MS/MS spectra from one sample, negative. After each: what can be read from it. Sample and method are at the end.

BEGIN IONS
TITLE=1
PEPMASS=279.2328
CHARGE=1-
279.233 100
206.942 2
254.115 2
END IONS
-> Best ion formula, uncertain: C18H31O2-. This ion alone may not settle the call. It comes off at 14.8 min. CE 25.

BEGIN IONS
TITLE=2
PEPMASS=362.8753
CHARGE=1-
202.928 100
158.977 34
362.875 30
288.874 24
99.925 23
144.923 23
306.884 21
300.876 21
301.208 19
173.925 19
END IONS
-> Likely inorganic or metal-containing ion. Confidence 0.80. It comes off at 14.8 min. CE 25.

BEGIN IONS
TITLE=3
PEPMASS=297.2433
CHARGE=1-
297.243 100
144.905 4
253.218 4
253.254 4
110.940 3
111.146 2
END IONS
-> Best ion formula, uncertain: C18H33O3-. It comes off at 14.8 min. CE 25.

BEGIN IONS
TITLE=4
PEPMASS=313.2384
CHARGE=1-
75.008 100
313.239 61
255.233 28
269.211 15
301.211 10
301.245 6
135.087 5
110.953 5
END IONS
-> Ion C18H33O4-, likely [M-H]- of C18H34O4; structure open. It comes off at 14.8 min. CE 25.

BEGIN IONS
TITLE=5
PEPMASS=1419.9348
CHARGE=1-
279.233 100 C18H31O2-
152.995 59 C3H6O5P-
301.234 42
415.228 38 C28H31O3-
1419.936 35 C79H137O17P2- (precursor)
78.958 27 O3P-
253.216 22 C16H29O2-
277.217 20 C18H29O2-
251.203 16
669.450 16
END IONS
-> Ion C79H137O17P2-, likely [M-H]- of C79H138O17P2; structure open. Class: Glycerophospholipids. Confidence 0.85. It comes off at 14.8 min. CE 25.

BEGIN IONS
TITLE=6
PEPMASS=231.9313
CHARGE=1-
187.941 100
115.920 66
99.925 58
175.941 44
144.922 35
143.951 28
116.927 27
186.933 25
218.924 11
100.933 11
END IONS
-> Likely inorganic or metal-containing ion. Confidence 0.80. It comes off at 14.9 min. CE 25.

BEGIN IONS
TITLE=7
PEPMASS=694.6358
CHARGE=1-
648.630 100 C42H82NO3- (CH2O2 lost)
392.392 14
301.219 13
237.222 6 C16H29O-
110.941 6
455.974 4
367.360 4
286.242 4
623.839 4
449.726 4
END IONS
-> Composition C43H84NO5-; not identified further. A better scan would help confirm this. Confidence 0.93. It comes off at 14.9 min. CE 25.

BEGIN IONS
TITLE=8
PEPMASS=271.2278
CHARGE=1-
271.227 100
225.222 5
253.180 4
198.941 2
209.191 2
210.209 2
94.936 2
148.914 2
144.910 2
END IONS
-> Best ion formula, uncertain: C16H31O3-. It comes off at 14.9 min. CE 25.

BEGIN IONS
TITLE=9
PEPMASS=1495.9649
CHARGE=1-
279.233 100 C18H31O2-
415.226 39 C21H36O6P-
152.995 32 C3H6O5P-
695.466 20
1495.964 20 C85H141O17P2- (precursor)
743.466 18
78.958 18
433.236 16 C21H38O7P-
327.233 6 C22H31O2-
END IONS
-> Ion C85H141O17P2-, likely [M-H]- of C85H142O17P2; structure open. Class: Glycerophospholipids. Confidence 0.77. It comes off at 14.9 min. CE 25.

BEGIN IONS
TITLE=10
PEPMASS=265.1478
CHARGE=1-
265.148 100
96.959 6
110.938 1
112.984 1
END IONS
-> Best ion formula, uncertain: C12H25O4S-. It comes off at 14.9 min. CE 25.

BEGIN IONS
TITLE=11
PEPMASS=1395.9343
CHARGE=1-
253.217 100 C16H29O2-
279.233 96 C18H31O2-
1395.935 71 C77H137O17P2- (precursor)
669.447 59
152.995 59 C3H6O5P-
415.227 45 C28H31O3-
78.958 40
389.211 35 C26H29O3-
407.217 17
433.236 16 C21H38O7P-
END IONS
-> Best ion formula, uncertain: C77H137O17P2-. Confidence 0.53. It comes off at 14.9 min. CE 25.

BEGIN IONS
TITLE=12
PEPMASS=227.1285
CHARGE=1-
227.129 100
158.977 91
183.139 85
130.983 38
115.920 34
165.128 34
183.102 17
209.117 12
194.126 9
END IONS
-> Composition C12H19O4-; not identified further. It comes off at 14.9 min. CE 25.

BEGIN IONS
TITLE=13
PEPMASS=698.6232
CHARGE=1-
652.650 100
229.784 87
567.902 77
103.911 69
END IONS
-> Likely inorganic or metal-containing ion. Confidence 0.65. It comes off at 14.9 min. CE 25.

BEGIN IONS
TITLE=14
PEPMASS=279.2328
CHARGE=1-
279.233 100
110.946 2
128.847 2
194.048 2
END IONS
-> Best ion formula, uncertain: C18H31O2-. Possibly formed in the source. It comes off at 14.9 min. CE 25.

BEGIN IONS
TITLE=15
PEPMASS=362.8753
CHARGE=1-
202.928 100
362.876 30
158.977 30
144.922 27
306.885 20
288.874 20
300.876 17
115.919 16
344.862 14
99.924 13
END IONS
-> Likely inorganic or metal-containing ion. Confidence 0.80. It comes off at 14.9 min. CE 25.

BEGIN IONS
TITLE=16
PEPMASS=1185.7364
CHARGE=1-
152.995 100 C3H6O5P-
279.233 73 C18H31O2-
1185.733 57 C63H111O16P2- (precursor)
433.235 52 C21H38O7P-
695.461 39 C32H73O11P2-
78.958 27
415.225 24 C21H36O6P-
800.169 10
1177.030 9
168.067 8
END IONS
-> Ion C63H111O16P2-, likely [M-H]- of C63H112O16P2; structure open. Confidence 0.73. It comes off at 14.9 min. CE 25.
Possible structures for C63H112O16P2 [M-H]- (probability): 43% CCCCCC=CCC=CCCCCCCCC(=O)OCC(O)COP(=O)(O)OCC(O)COP(=O)(O)OCC(COC(=O)CCCCCCCC=CCC=CCCCCC)OC(=O)CCCCCCCC=CCC=CCCCCC; 15% 1,2,2'-trilinoleoyl-,1'-monolysocardiolipin, CCCCCC=CCC=CCCCCCCCC(=O)OCC(COP(=O)(O)OCC(O)COP(=O)(O)OCC(CO)OC(=O)CCCCCCCC=CCC=CCCCCC)OC(=O)CCCCCCCC=CCC=CCCCCC; 42% not listed

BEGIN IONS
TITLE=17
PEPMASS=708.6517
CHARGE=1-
662.647 100 C43H84NO3- (CH2O2 lost)
406.406 11 C27H52NO-
229.154 6
302.892 5
116.874 4
631.981 4
END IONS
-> Composition C44H86NO5-; not identified further. Class: Sphingolipids. A better scan would help confirm this. Confidence 0.97. It comes off at 14.9 min. CE 25.

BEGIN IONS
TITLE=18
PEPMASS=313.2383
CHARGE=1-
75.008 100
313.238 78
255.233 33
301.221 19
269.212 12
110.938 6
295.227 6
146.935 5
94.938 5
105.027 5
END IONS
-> Ion C18H33O4-, likely [M-H]- of C18H34O4; structure open. It comes off at 14.9 min. CE 25.

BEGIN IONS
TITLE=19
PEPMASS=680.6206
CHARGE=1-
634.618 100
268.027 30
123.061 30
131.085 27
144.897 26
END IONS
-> Best ion formula, uncertain: C42H82NO5-. It comes off at 15.0 min. CE 25.

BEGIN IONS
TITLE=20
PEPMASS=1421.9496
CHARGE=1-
279.233 100 C18H31O2-
415.226 37 C21H36O6P-
152.995 36 C3H6O5P-
253.217 34 C16H29O2-
1421.949 33 C79H139O17P2- (precursor)
669.451 26
695.466 24
78.958 21
433.236 13 C21H38O7P-
389.210 12 C19H34O6P-
END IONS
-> Ion C79H139O17P2-, likely [M-H]- of C79H140O17P2; structure open. Class: Glycerophospholipids. Confidence 0.73. It comes off at 15.0 min. CE 25.

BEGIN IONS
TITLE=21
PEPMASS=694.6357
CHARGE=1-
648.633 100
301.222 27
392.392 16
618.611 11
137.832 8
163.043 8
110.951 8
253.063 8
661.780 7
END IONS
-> Composition C43H84NO5-; not identified further. A better scan would help confirm this. It comes off at 15.0 min. CE 25.

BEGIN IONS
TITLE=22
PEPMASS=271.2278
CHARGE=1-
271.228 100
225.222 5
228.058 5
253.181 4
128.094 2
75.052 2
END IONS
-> Composition C16H31O3-; not identified further. It comes off at 15.0 min. CE 25.

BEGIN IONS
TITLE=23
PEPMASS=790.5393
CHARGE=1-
327.232 100 C22H31O2-
283.264 59 C18H35O2-
790.544 48 C45H77NO8P- (precursor)
168.058 18
547.410 14
END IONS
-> Probably PE 40:6, C45H78NO8P, as [M-H]-. Confidence 0.81. It comes off at 15.0 min. CE 25.

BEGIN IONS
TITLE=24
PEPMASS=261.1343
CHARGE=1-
187.097 100 C9H15O4- (C3H6O2 lost)
125.096 43 C8H13O- (C4H8O5 lost)
261.136 35 C12H21O6- (precursor)
168.057 11
178.023 11
152.048 10
194.887 9
END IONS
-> Best ion formula, uncertain: C12H21O6-. Confidence 0.85. It comes off at 15.0 min. CE 25.

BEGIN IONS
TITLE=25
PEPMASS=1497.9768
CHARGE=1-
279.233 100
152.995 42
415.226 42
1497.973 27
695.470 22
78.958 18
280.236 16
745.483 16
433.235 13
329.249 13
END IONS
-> Best ion formula, uncertain: C85H141O17P2-. The selected precursor is its M+2 isotope peak. Confidence 0.64. It comes off at 15.0 min. CE 25.

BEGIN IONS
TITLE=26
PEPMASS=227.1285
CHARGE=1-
183.138 100 C11H19O2- (CO2 lost)
227.129 92 C12H19O4- (precursor)
165.128 26 C11H17O- (CH2O3 lost)
209.118 18 C12H17O3- (H2O lost)
190.016 11
END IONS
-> A weak lead: FA 12:2;O2, C12H20O4, [M-H]-. Confidence 0.56. It comes off at 15.0 min. CE 25.

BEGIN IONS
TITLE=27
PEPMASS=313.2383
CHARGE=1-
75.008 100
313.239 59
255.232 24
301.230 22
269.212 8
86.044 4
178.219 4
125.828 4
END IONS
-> Ion C18H33O4-, likely [M-H]- of C18H34O4; structure open. It comes off at 15.1 min. CE 25.

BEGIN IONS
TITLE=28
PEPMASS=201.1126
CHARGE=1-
201.113 100 C10H17O4- (precursor)
139.112 29 C9H15O- (CH2O3 lost)
157.086 14 C8H13O3- (C2H4O lost)
183.102 14 C10H15O3- (H2O lost)
139.076 7 C8H11O2- (C2H6O2 lost)
97.028 6
159.892 5
183.065 4
157.123 4 C9H17O2- (CO2 lost)
83.956 3
END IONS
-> Best ion formula, uncertain: C10H17O4-. Confidence 0.69. The spectrum may be mixed. It comes off at 15.1 min. CE 25.

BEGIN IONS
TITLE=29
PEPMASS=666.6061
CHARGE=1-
620.598 100 C40H78NO3- (CH2O2 lost)
624.267 27
164.952 23
77.060 22 C3H9O2-
END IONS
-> Composition C41H80NO5-; not identified further. Class: Sphingolipids. A better scan would help confirm this. Confidence 0.97. It comes off at 15.1 min. CE 25.

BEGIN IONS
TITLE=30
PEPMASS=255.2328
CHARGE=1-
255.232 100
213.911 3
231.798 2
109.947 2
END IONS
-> Best ion formula, uncertain: C16H31O2-. Possibly formed in the source. It comes off at 15.1 min. CE 25.

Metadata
Organism: Mus musculus
MS platform: Thermo Q Exactive Plus Orbitrap
Treatment: 24 h fasting, no NAC
Material: liver
Genotype: wild type
Method: negative mode, reversed phase C18
Sample: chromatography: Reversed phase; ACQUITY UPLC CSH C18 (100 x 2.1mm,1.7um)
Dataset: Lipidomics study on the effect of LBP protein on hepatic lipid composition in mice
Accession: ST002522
